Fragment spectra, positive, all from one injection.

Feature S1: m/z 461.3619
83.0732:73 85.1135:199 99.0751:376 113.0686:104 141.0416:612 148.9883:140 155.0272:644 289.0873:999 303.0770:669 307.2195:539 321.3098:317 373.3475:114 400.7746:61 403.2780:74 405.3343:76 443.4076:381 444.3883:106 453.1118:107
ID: Tentative composition C29H49O4+. A better scan would help confirm this. Some main peaks are unassigned, so the spectrum may be mixed. Retention 4622 s.

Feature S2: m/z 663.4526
439.2033:134[C26H32O4P+] 495.2656:999[C30H40O4P+] 551.3286:702[C34H48O4P+] 607.3909:193[C38H56O4P+ (C4H8 lost)] 663.4494:21[C42H64O4P+ precursor]
ID: Tentatively Tris(2,4-di-tert-butylphenyl)phosphate, CC(C)(C)c1ccc(OP(=O)(Oc2ccc(C(C)(C)C)cc2C(C)(C)C)Oc2ccc(C(C)(C)C)cc2C(C)(C)C)c(C(C)(C)C)c1 (C42H63O4P, [M+H]+). Class: Organic phosphoric acids and derivatives. (p = 0.54). Retention 4644 s.
Structure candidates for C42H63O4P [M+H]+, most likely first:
Tris(2,4-di-tert-butylphenyl)phosphate, CC(C)(C)c1ccc(OP(=O)(Oc2ccc(C(C)(C)C)cc2C(C)(C)C)Oc2ccc(C(C)(C)C)cc2C(C)(C)C)c(C(C)(C)C)c1: 0.54
tris(3,5-ditert-butylphenyl) phosphate, CC(C)(C)c1cc(OP(=O)(Oc2cc(C(C)(C)C)cc(C(C)(C)C)c2)Oc2cc(C(C)(C)C)cc(C(C)(C)C)c2)cc(C(C)(C)C)c1: 0.04
other: 0.42

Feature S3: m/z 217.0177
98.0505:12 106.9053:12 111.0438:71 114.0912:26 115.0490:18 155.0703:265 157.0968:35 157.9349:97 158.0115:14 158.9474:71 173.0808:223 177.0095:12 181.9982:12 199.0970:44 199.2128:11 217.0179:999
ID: Low-mass fragments fit 111.0438 C6H7O2+. Retention 4635 s.

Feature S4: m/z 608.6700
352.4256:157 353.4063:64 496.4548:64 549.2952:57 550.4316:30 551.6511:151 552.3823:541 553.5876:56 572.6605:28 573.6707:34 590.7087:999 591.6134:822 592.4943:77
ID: Reads as inorganic or metal-containing ion. (p = 0.80). Retention 4631 s.

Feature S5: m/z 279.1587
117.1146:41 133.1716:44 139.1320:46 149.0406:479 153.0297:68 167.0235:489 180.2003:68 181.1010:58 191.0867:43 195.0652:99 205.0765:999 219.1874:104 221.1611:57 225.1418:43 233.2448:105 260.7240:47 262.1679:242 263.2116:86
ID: Tentative composition C16H23O4+. Some main peaks are unassigned, so the spectrum may be mixed. Retention 4596 s.

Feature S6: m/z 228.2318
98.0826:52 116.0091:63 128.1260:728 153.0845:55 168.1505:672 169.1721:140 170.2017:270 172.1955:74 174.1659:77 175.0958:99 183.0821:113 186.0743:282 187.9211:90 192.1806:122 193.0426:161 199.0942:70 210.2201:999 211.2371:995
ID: Tentative composition C14H30NO+. A better scan would help confirm this. Some main peaks are unassigned, so the spectrum may be mixed. Retention 4629 s.

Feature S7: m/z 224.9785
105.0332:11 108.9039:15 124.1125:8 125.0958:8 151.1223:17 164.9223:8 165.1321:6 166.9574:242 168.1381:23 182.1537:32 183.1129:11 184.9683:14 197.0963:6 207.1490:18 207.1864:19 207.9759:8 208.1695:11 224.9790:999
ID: Unknown. Retention 4585 s.

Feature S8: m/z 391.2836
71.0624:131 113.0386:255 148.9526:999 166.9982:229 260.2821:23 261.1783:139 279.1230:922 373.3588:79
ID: Tentative composition C24H39O4+. Some main peaks are unassigned, so the spectrum may be mixed. Retention 4610 s.

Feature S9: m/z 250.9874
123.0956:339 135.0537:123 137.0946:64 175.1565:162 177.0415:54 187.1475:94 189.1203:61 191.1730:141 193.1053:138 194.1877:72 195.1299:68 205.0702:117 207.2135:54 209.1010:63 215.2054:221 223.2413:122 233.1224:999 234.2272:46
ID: Reads as inorganic or metal-containing ion. A better scan would help confirm this. (p = 0.78). Retention 4603 s.

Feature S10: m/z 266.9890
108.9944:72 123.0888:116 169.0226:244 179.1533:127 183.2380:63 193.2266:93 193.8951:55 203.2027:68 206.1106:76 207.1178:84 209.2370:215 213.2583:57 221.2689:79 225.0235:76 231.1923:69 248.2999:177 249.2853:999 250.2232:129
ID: Reads as inorganic or metal-containing ion. A better scan would help confirm this. (p = 0.78). Retention 4618 s.

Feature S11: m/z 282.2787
95.0852:84[C7H11+] 97.1009:121[C7H13+] 100.0754:59[C5H10NO+] 109.1010:70[C8H13+] 111.1167:95[C8H15+] 114.0912:109[C6H12NO+] 121.1011:75[C9H13+] 125.0961:47[C8H13O+] 128.1069:79[C7H14NO+] 135.1168:108[C10H15+] 142.1226:65[C8H16NO+] 149.1324:96[C11H17+] 156.1383:51[C9H18NO+] 163.1481:71 177.1637:49 247.2421:339[C18H31+ (H2O + NH3 lost)] 265.2524:310[C18H33O+ (NH3 lost)] 282.2791:999[C18H36NO+ precursor]
ID: Tentatively the lipid FA 18:1 amide (C18H35NO, [M+H]+). (p = 0.61). Retention 4634 s.

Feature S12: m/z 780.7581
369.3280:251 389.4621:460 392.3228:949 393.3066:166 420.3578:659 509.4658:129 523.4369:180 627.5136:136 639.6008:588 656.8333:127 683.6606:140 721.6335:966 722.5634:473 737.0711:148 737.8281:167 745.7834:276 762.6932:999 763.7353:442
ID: Tentative composition C53H98NO2+. Some main peaks are unassigned, so the spectrum may be mixed. Retention 4593 s.

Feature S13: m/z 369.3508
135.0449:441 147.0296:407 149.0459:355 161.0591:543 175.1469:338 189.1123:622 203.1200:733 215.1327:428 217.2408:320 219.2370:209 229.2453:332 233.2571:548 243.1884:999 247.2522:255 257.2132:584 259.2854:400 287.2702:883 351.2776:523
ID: Ion formula C27H45+; adduct and structure open. A better scan would help confirm this. Some main peaks are unassigned, so the spectrum may be mixed. Retention 4592 s.

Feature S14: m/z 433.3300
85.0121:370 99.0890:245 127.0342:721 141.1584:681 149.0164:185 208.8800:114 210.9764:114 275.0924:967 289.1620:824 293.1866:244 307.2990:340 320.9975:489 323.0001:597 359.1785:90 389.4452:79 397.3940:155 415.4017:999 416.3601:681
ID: Tentative composition C27H45O4+. Some main peaks are unassigned, so the spectrum may be mixed. Retention 4597 s.

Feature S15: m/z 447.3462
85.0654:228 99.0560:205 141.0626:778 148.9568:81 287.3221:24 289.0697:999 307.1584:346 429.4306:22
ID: Tentative composition C28H47O4+. A better scan would help confirm this. Some main peaks are unassigned, so the spectrum may be mixed. Retention 4583 s.

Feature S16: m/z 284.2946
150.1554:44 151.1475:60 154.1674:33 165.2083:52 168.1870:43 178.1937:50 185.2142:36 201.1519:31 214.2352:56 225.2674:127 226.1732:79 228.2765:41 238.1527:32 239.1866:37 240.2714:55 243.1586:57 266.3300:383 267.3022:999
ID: Tentative composition C18H38NO+. Some main peaks are unassigned, so the spectrum may be mixed. Retention 4578 s.

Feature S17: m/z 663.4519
439.2033:142[C26H32O4P+] 495.2654:999[C30H40O4P+] 551.3284:715[C34H48O4P+] 607.3906:190[C38H56O4P+ (C4H8 lost)]
ID: Tentatively Tris(2,4-di-tert-butylphenyl)phosphate, CC(C)(C)c1ccc(OP(=O)(Oc2ccc(C(C)(C)C)cc2C(C)(C)C)Oc2ccc(C(C)(C)C)cc2C(C)(C)C)c(C(C)(C)C)c1 (C42H63O4P, [M+H]+). Class: Organic phosphoric acids and derivatives. (p = 0.54). Retention 4584 s.
Structure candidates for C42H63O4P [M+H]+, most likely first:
Tris(2,4-di-tert-butylphenyl)phosphate, CC(C)(C)c1ccc(OP(=O)(Oc2ccc(C(C)(C)C)cc2C(C)(C)C)Oc2ccc(C(C)(C)C)cc2C(C)(C)C)c(C(C)(C)C)c1: 0.54
tris(3,5-ditert-butylphenyl) phosphate, CC(C)(C)c1cc(OP(=O)(Oc2cc(C(C)(C)C)cc(C(C)(C)C)c2)Oc2cc(C(C)(C)C)cc(C(C)(C)C)c2)cc(C(C)(C)C)c1: 0.04
other: 0.42

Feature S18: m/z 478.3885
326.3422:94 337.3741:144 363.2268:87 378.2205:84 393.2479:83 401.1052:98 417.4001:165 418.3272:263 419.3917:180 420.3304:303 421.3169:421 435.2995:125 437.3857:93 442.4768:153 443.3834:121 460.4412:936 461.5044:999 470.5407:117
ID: Tentative composition C29H52NO4+. Some main peaks are unassigned, so the spectrum may be mixed. Retention 4640 s.

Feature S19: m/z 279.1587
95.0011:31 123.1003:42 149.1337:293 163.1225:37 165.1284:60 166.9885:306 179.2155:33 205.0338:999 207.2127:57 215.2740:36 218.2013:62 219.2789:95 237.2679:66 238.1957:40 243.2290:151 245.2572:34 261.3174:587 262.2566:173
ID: Ion formula C16H23O4+; adduct and structure open. A better scan would help confirm this. Some main peaks are unassigned, so the spectrum may be mixed. Retention 4654 s.

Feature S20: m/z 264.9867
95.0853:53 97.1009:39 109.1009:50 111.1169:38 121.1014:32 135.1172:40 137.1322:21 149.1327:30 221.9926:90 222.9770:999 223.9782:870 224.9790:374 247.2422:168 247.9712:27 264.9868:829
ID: Precursor loses C2H2O to 222.9770. Retention 4610 s.

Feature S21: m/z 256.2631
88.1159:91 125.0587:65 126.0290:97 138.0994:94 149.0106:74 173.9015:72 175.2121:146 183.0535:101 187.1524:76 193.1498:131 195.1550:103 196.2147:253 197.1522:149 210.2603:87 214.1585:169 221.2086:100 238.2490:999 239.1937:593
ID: Tentative composition C16H34NO+. Some main peaks are unassigned, so the spectrum may be mixed. Retention 4623 s.

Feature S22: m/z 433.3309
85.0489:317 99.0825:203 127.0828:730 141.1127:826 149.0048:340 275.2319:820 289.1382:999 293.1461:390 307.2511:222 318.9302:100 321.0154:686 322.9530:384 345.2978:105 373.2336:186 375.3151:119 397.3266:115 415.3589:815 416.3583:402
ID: Tentative composition C27H45O4+. A better scan would help confirm this. Some main peaks are unassigned, so the spectrum may be mixed. Retention 4657 s.

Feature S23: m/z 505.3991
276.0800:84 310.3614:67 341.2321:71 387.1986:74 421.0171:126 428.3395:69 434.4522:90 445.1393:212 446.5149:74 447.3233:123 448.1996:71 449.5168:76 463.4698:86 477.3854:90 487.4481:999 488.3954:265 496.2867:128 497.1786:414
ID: Tentative composition C30H53N2O4+. A better scan would help confirm this. Some main peaks are unassigned, so the spectrum may be mixed. Retention 4628 s.

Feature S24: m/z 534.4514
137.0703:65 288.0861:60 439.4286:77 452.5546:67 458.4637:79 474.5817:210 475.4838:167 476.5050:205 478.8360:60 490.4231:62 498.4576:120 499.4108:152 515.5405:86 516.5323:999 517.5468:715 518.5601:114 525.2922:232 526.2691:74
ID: Tentative composition C33H60NO4+. Some main peaks are unassigned, so the spectrum may be mixed. Retention 4639 s.

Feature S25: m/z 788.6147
184.0160:999[C7H7NO3P+] 184.8744:43 524.5848:51 531.6267:25 552.8349:30 603.7496:67 647.7166:80 665.6971:26 669.5929:24 703.4854:39 728.8982:80 729.7498:53 730.9962:84 744.9011:26 745.6661:69 753.0436:23 770.7142:100 771.6251:151
ID: Probably PC 36:1, C44H86NO8P, as [M+H]+. (p = 0.74). Retention 4649 s.

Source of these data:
Organism: Homo sapiens
Acquired on: LTQ Orbitrap Velos
Material: Calu-3 2B4 cells
Treatment: icMERS-CoV infection
Time: 3 hours
Method: lipidomics, positive mode
Study: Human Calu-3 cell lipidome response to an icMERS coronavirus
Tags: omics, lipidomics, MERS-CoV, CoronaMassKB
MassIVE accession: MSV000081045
